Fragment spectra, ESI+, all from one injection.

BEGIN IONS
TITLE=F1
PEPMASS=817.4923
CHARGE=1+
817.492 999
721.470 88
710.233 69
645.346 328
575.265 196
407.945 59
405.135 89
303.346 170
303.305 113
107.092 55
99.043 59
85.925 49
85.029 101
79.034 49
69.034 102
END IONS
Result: Low-mass fragments fit 85.029 C4H5O2+, 69.034 C4H5O+. It comes off at 384 s.

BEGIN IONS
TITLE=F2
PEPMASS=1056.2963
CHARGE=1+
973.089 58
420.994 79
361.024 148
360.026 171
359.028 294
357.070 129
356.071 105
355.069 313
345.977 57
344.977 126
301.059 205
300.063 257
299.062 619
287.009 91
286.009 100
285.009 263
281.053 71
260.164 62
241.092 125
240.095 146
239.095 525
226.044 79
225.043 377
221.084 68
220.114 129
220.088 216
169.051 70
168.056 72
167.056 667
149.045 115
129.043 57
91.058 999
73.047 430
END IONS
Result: Reads as siloxane background ion. It comes off at 397 s.

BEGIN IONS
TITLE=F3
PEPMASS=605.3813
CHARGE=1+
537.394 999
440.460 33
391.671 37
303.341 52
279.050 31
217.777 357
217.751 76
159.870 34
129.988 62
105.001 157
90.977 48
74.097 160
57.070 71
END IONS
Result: Low-mass fragments fit 74.097 C4H12N+, 57.070 C4H9+. It comes off at 455 s.

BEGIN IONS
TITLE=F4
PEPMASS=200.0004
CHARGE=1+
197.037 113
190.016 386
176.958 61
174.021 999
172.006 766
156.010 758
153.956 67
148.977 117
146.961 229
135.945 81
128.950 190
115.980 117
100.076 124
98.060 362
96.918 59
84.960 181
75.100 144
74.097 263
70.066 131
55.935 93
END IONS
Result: Likely iron adduct ion: FeC6H10NO3+. It comes off at 492 s.

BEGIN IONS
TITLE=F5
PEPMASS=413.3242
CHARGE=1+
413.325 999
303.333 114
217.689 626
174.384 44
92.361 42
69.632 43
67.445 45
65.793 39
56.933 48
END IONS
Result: Composition C22H46NaO5+; not identified further. Another ion of the same compound would help confirm this. It comes off at 380 s.

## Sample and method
Species: Bacillus subtilis
Instrument: Q Exactive HF
Preparation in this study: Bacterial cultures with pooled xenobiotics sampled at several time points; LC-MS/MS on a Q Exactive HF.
Time: time point 6
Method: Q Exactive HF
Title: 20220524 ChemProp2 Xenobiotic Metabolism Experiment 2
